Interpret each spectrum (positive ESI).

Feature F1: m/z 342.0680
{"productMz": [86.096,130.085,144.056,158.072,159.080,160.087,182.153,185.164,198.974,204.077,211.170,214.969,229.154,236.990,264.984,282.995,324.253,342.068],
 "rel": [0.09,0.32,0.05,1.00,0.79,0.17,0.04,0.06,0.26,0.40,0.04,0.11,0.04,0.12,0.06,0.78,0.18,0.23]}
Tentative composition C15H21BrNO3+. Confidence 0.65. Eluted at 212 s.
Peaks: m/z 86.096 C5H12N+; m/z 130.085 C6H12NO2+; m/z 158.072 C11H10O+•; m/z 159.080 C11H11O+; m/z 160.087 C11H12O+•; m/z 182.153 C11H20NO+; m/z 198.974 C8H8BrO+; m/z 204.077 C12H12O3+•; m/z 214.969 C8H8BrO2+; m/z 236.990 C11H10BrO+; m/z 264.984 C12H10BrO2+ loss of C3H11NO; m/z 282.995 C12H12BrO3+ loss of C3H9N; m/z 342.068 precursor

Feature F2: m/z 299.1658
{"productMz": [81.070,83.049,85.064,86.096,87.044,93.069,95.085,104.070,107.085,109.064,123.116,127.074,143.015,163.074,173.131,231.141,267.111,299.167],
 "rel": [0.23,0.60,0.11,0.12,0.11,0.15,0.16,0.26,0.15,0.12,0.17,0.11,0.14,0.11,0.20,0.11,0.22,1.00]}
Fragments with one fitting formula: 127.074 C7H11O2+, 123.116 C9H15+, 109.064 C7H9O+, 107.085 C8H11+, 95.085 C7H11+, 93.069 C7H9+, 87.044 C4H7O2+, 86.096 C5H12N+, 85.064 C5H9O+, 83.049 C5H7O+, 81.070 C6H9+. Commonly read as 86.096 (leucine or isoleucine immonium), though other structures fit. No confident formula. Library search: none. Eluted at 214 s.

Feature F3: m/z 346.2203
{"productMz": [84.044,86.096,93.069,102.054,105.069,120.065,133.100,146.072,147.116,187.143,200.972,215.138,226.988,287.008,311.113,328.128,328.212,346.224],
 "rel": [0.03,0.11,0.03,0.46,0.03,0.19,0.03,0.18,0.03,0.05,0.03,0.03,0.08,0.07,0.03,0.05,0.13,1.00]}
Tentative formulas, best first: C17H32NO6+ (score 0.89, explains 64%). Top candidate: [M+H]+ of C17H31NO6. Under C17H32NO6+: assigned ions: 147.116 C11H15+, 133.100 C10H13+, 120.065 C4H10NO3+, 105.069 C8H9+, 102.054 C4H8NO2+, 93.069 C7H9+, 86.096 C5H12N+, 84.044 C4H6NO+. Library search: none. Eluted at 215 s.

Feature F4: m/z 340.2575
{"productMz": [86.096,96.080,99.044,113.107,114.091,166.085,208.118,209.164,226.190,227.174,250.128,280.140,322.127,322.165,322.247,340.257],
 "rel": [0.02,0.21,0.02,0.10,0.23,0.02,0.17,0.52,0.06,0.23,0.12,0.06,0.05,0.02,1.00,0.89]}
[M+H]+ of C18H33N3O3, probably O=C1CCCCCNC(=O)CCCCCNC(=O)CCCCCN1. Confidence 0.71. Eluted at 217 s.
Chance of each structure for C18H33N3O3 [M+H]+: O=C1CCCCCNC(=O)CCCCCNC(=O)CCCCCN1, p=0.71; something else, p=0.29
Peaks: m/z 96.080 C6H10N+; m/z 113.107 C6H13N2+; m/z 114.091 C6H12NO+; m/z 209.164 C12H21N2O+; m/z 226.190 C12H24N3O+; m/z 227.174 C12H23N2O2+; m/z 322.247 C18H32N3O2+ loss of H2O; m/z 340.257 precursor

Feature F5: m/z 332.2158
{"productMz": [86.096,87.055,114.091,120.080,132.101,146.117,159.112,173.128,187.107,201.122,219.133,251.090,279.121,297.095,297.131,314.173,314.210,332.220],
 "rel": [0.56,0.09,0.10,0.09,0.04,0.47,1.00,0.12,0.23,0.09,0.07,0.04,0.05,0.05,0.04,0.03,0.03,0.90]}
Fragments with one fitting formula: 173.128 C8H17N2O2+, 159.112 C7H15N2O2+, 146.117 C7H16NO2+, 120.080 C8H10N+, 114.091 C6H12NO+, 87.055 C3H7N2O+, 86.096 C5H12N+. Commonly read as 86.096 (leucine or isoleucine immonium), though other structures fit. Tentative formulas, best first: C15H30N3O5+ (score 0.50, explains 75%). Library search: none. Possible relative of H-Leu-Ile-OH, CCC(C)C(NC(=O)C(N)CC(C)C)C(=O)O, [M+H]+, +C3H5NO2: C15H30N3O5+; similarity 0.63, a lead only. Eluted at 217 s.

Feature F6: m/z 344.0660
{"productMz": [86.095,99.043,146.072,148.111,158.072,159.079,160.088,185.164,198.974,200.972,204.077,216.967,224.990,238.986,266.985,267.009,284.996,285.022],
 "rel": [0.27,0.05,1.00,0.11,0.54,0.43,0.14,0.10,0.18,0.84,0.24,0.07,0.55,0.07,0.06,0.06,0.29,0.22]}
Fragments with one fitting formula: 99.043 C5H7O2+. No confident formula. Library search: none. Eluted at 218 s.

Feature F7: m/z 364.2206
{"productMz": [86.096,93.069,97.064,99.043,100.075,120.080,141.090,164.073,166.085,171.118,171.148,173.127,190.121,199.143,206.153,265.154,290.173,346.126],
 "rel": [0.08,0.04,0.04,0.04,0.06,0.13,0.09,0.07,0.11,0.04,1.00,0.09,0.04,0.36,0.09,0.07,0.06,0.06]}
[M+H]+ of C19H29N3O4; a weak lead is Val-Val-Phe, CC(C)C(N)C(=O)NC(C(=O)NC(Cc1ccccc1)C(=O)O)C(C)C or something close to it. Confidence 0.70. Eluted at 220 s.
Chance of each structure for C19H29N3O4 [M+H]+: Val-Val-Phe, CC(C)C(N)C(=O)NC(C(=O)NC(Cc1ccccc1)C(=O)O)C(C)C, p=0.70; something else, p=0.30
Peaks: m/z 86.096 C5H12N+; m/z 93.069 C7H9+; m/z 97.064 C6H9O+; m/z 99.043 C5H7O2+; m/z 100.075 C5H10NO+; m/z 120.080 C8H10N+; m/z 141.090 C8H13O2+; m/z 166.085 C9H12NO2+; m/z 171.148 C9H19N2O+; m/z 173.127 C8H17N2O2+; m/z 190.121 C12H16NO+; m/z 199.143 C10H19N2O2+; m/z 206.153 C13H20NO+; m/z 265.154 C14H21N2O3+ loss of C5H9NO; m/z 290.173 C17H24NO3+ loss of C2H6N2O

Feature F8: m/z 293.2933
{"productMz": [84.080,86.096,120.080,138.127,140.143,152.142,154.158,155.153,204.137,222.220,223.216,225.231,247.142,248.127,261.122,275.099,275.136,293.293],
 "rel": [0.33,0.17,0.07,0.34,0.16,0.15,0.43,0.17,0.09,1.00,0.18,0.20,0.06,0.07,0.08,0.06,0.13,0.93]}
Tentative composition C19H37N2+. Confidence 0.83. Eluted at 220 s.
Peaks: m/z 84.080 C5H10N+; m/z 86.096 C5H12N+; m/z 120.080 C8H10N+; m/z 138.127 C9H16N+; m/z 140.143 C9H18N+; m/z 152.142 C10H18N+; m/z 154.158 C10H20N+; m/z 155.153 C9H19N2+; m/z 222.220 C15H28N+ loss of C4H9N; m/z 223.216 C14H27N2+ loss of C5H10; m/z 225.231 C14H29N2+ loss of C5H8; m/z 293.293 precursor

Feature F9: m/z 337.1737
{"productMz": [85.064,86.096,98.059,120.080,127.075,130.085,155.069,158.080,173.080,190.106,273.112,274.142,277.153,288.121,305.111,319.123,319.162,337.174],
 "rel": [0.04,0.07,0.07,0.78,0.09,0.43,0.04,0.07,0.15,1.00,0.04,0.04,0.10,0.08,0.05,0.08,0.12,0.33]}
[M+H]+ of C17H24N2O5; a weak lead is COC(=O)CCCC(NC(=O)C(N)Cc1ccccc1)C(=O)OC or something close to it. Confidence 0.50. Eluted at 222 s.
Chance of each structure for C17H24N2O5 [M+H]+: COC(=O)CCCC(NC(=O)C(N)Cc1ccccc1)C(=O)OC, p=0.10; something else, p=0.90
Peaks: m/z 85.064 C5H9O+; m/z 86.096 C5H12N+; m/z 98.059 C5H8NO+; m/z 120.080 C8H10N+; m/z 127.075 C7H11O2+; m/z 130.085 C6H12NO2+; m/z 158.080 C7H12NO3+; m/z 173.080 C8H13O4+; m/z 190.106 C8H16NO4+; m/z 274.142 C16H20NO3+ loss of CH5NO2; m/z 277.153 C15H21N2O3+ loss of C2H4O2; m/z 288.121 C16H18NO4+ loss of CH7NO; m/z 319.162 C17H23N2O4+ loss of H2O; m/z 337.174 precursor

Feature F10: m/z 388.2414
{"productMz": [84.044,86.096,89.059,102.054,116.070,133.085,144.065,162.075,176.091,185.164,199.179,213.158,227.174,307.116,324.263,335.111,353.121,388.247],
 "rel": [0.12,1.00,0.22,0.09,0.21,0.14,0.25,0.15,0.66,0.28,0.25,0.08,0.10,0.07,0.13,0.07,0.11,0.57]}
Losses from the precursor: C8H13NO5 to 185.164. Fragments with one fitting formula: 162.075 C6H12NO4+, 144.065 C6H10NO3+, 133.085 C6H13O3+, 116.070 C5H10NO2+, 102.054 C4H8NO2+, 89.059 C4H9O2+, 86.096 C5H12N+, 84.044 C4H6NO+. Commonly read as 89.059 (polyethylene glycol unit), 86.096 (leucine or isoleucine immonium), though other structures fit. Tentative formulas, best first: C18H34N3O6+ (score 0.41, explains 87%). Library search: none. Eluted at 222 s.

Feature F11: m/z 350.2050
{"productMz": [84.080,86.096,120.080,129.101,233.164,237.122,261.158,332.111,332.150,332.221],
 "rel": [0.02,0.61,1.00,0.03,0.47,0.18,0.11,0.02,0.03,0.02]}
[M+H]+ of C18H27N3O4; a weak lead is Phe-Ile-Ala, CCC(C)C(NC(=O)C(N)Cc1ccccc1)C(=O)NC(C)C(=O)O or something close to it. Confidence 0.52. Eluted at 223 s.
Chance of each structure for C18H27N3O4 [M+H]+: Phe-Ile-Ala, CCC(C)C(NC(=O)C(N)Cc1ccccc1)C(=O)NC(C)C(=O)O, p=0.06; Leu-Phe-Ala, CC(C)CC(N)C(=O)NC(Cc1ccccc1)C(=O)NC(C)C(=O)O, p=0.06; Ile-Phe-Ala, CCC(C)C(N)C(=O)NC(Cc1ccccc1)C(=O)NC(C)C(=O)O, p=0.04; Phe-Ala-Ile, CCC(C)C(NC(=O)C(C)NC(=O)C(N)Cc1ccccc1)C(=O)O, p=0.03; something else, p=0.81
Peaks: m/z 86.096 C5H12N+; m/z 120.080 C8H10N+; m/z 233.164 C14H21N2O+; m/z 237.122 C12H17N2O3+; m/z 261.158 C15H21N2O2+ loss of C3H7NO2

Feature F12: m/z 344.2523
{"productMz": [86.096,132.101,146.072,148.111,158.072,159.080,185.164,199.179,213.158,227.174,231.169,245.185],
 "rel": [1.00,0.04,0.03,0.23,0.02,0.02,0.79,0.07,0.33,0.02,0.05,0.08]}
[M+H]+ of C17H33N3O4; a weak lead is Val-Leu-Ile, CCC(C)C(NC(=O)C(CC(C)C)NC(=O)C(N)C(C)C)C(=O)O or something close to it. Confidence 0.51. Eluted at 223 s.
Peaks: m/z 86.096 C5H12N+; m/z 148.111 C10H14N+; m/z 185.164 C10H21N2O+; m/z 199.179 C11H23N2O+; m/z 213.158 C11H21N2O2+; m/z 231.169 C11H23N2O3+; m/z 245.185 C12H25N2O3+ loss of C5H9NO

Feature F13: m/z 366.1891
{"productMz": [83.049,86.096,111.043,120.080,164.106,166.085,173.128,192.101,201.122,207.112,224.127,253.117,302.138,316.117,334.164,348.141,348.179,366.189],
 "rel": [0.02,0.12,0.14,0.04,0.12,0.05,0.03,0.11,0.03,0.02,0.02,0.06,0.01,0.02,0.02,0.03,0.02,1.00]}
Tentative composition C19H28NO6+. Confidence 0.65. Eluted at 224 s.
Peaks: m/z 83.049 C5H7O+; m/z 86.096 C5H12N+; m/z 111.043 C6H7O2+; m/z 120.080 C8H10N+; m/z 164.106 C10H14NO+; m/z 166.085 C9H12NO2+; m/z 192.101 C11H14NO2+; m/z 224.127 C12H18NO3+; m/z 302.138 C17H20NO4+ loss of C2H8O2; m/z 348.179 C19H26NO5+ loss of H2O; m/z 366.189 precursor

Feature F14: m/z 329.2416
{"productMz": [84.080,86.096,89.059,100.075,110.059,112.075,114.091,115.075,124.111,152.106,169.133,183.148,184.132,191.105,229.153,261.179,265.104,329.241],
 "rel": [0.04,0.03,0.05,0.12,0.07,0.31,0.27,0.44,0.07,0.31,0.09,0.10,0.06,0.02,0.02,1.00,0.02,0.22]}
Tentative composition C17H33N2O4+. Confidence 0.53. Eluted at 225 s.
Peaks: m/z 100.075 C5H10NO+; m/z 110.059 C6H8NO+; m/z 112.075 C6H10NO+; m/z 114.091 C6H12NO+; m/z 115.075 C6H11O2+; m/z 124.111 C8H14N+; m/z 152.106 C9H14NO+; m/z 169.133 C9H17N2O+; m/z 183.148 C10H19N2O+; m/z 184.132 C10H18NO2+; m/z 261.179 C12H25N2O4+ loss of C5H8; m/z 329.241 precursor

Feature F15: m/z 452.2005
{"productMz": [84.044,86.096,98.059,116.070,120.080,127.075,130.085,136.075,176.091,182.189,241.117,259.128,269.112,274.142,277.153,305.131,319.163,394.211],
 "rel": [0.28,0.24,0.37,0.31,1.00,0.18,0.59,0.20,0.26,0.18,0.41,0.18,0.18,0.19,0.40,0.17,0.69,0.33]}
Fragments with one fitting formula: 136.075 C8H10NO+, 130.085 C6H12NO2+, 127.075 C7H11O2+, 120.080 C8H10N+, 116.070 C5H10NO2+, 98.059 C5H8NO+, 86.096 C5H12N+, 84.044 C4H6NO+. Commonly read as 136.075 (tyrosine immonium), 120.080 (phenylalanine immonium), 86.096 (leucine or isoleucine immonium), though other structures fit. Tentative formulas, best first: C21H30N3O8+ (score 0.15, explains 91%). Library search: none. Eluted at 226 s.

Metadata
Source given for the study: environmental samples
Instrument: Q Exactive
Study design: Non-targeted metabolomics of solid-phase extracted dissolved organic matter from seawater and sea spray aerosol produced in a marine aerosol reactor tank during induced phytoplankton blooms. Samples come from several bloom stages and blanks.
Preparation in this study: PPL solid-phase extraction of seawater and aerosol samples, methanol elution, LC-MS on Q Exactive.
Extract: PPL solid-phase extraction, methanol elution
Time: bloom 3
Material: seawater dissolved organic matter
Project: IIN - MART2018 Sea Spray Aerosol
